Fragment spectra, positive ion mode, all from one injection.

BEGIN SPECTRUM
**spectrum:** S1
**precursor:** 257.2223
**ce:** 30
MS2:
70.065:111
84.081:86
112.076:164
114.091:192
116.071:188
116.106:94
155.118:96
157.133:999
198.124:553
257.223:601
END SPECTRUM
Low-mass fragments fit 157.133 C8H17N2O+, 155.118 C8H15N2O+, 116.106 C6H14NO+, 116.071 C5H10NO2+, 114.091 C6H12NO+, 112.076 C6H10NO+, 84.081 C5H10N+, 70.065 C4H8N+. No formula scored well. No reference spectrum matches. Retention 0.7 min.

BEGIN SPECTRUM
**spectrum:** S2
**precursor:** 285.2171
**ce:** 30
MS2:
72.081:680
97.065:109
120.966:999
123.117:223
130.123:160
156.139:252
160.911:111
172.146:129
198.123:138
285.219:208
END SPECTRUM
Low-mass fragments fit 130.123 C7H16NO+, 97.065 C6H9O+, 72.081 C4H10N+. No formula scored well. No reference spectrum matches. The spectrum may be mixed. Retention 0.7 min.

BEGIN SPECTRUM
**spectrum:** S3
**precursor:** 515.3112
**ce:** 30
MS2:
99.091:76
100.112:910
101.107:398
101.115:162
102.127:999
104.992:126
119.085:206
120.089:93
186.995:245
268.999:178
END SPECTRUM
Low-mass fragments fit 119.085 C9H11+, 102.127 C6H16N+, 101.107 C5H13N2+, 100.112 C6H14N+, 99.091 C5H11N2+. No formula scored well. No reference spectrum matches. The spectrum may be mixed. Retention 0.7 min.

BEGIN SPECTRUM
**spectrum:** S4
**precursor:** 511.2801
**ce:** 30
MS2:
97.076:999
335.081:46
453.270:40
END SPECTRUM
Low-mass fragments fit 97.076 C5H9N2+. No formula scored well. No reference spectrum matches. Retention 0.7 min.

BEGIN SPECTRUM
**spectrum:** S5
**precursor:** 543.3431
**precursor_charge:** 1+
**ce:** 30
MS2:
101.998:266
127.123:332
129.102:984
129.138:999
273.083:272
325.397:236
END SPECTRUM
Low-mass fragments fit 129.138 C7H17N2+, 129.102 C6H13N2O+, 127.123 C7H15N2+. No formula scored well. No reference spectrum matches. The spectrum may be mixed. Retention 0.7 min.

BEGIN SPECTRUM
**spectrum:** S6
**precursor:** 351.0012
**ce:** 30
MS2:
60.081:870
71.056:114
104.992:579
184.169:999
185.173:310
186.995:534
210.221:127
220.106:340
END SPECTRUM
Likely salt cluster ion: C8H12O8Na5+. This scan alone may not settle the call. (p = 0.95). Retention 0.8 min.

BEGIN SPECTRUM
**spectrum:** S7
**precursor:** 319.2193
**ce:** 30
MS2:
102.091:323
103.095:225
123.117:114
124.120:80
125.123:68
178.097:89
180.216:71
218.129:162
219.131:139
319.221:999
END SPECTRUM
Low-mass fragments fit 123.117 C9H15+, 102.091 C5H12NO+. No formula scored well. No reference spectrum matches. Retention 0.8 min.

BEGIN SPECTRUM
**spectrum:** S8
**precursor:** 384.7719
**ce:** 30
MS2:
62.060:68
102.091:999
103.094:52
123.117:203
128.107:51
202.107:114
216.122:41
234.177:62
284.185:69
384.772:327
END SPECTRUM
Reads as multiply charged ion. Another ion of the same compound would help confirm this. (p = 0.90) The spectrum may be mixed. Retention 0.8 min.

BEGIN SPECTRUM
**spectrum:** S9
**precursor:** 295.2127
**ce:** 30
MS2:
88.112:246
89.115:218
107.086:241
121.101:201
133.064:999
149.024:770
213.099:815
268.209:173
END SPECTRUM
Low-mass fragments fit 121.101 C9H13+, 107.086 C8H11+, 88.112 C5H14N+. No formula scored well. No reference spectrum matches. Retention 0.8 min.

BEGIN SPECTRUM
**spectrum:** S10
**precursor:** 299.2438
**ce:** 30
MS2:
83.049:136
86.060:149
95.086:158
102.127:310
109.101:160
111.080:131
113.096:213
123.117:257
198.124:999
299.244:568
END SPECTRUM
Low-mass fragments fit 109.101 C8H13+, 102.127 C6H16N+, 95.086 C7H11+, 86.060 C4H8NO+, 83.049 C5H7O+. No formula scored well. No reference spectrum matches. The spectrum may be mixed. Retention 0.9 min.

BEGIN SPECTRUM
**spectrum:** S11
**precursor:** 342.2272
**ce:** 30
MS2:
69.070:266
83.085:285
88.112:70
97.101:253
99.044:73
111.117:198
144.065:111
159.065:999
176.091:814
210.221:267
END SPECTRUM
Low-mass fragments fit 159.065 C7H11O4+, 144.065 C6H10NO3+, 111.117 C8H15+, 99.044 C5H7O2+, 97.101 C7H13+, 88.112 C5H14N+, 83.085 C6H11+, 69.070 C5H9+. No formula scored well. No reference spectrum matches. The spectrum may be mixed. Retention 0.9 min.

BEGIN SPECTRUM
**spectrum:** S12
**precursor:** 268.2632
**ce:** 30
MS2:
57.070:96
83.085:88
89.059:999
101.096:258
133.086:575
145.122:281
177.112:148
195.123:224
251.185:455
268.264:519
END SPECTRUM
Low-mass fragments fit 101.096 C6H13O+, 83.085 C6H11+, 57.070 C4H9+. No formula scored well. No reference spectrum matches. The spectrum may be mixed. Retention 0.9 min.

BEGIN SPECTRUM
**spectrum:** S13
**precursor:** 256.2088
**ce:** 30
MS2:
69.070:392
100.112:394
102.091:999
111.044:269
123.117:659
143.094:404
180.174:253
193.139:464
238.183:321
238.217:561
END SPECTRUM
Low-mass fragments fit 123.117 C9H15+, 100.112 C6H14N+, 69.070 C5H9+. No formula scored well. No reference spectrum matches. The spectrum may be mixed. Retention 0.9 min.

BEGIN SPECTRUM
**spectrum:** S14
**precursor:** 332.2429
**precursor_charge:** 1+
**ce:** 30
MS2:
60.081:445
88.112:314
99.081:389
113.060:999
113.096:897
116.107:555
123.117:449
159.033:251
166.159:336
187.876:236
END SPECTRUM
Best ion formula, uncertain: C17H34NO5+. Another ion of the same compound would help confirm this. (p = 0.71) The spectrum may be mixed. Retention 0.9 min.
Peak assignments: m/z 60.081 C3H10N+ | m/z 88.112 C5H14N+ | m/z 99.081 C6H11O+ | m/z 113.060 C6H9O2+ | m/z 113.096 C7H13O+ | m/z 116.107 C6H14NO+ | m/z 123.117 C9H15+ | m/z 166.159 C11H20N+

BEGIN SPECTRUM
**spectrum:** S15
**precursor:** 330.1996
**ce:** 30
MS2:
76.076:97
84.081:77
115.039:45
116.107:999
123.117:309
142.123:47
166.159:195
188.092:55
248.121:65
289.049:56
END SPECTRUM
Low-mass fragments fit 166.159 C11H20N+, 123.117 C9H15+, 116.107 C6H14NO+, 84.081 C5H10N+, 76.076 C3H10NO+. No formula scored well. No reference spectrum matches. The spectrum may be mixed. Retention 0.9 min.

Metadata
Organism or sample type: Caenorhabditis elegans
Instrument: Thermo Orbitrap ID-X Tribrid
Method: positive mode lipidomics, C18
Time: day 1 adult
Material: whole worms (day 1 adults)
Medium: NGM plates with OP50, 51 mM NaCl
Genotype: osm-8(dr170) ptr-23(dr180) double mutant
Run details: sample source: C.Elegans tissue
Title: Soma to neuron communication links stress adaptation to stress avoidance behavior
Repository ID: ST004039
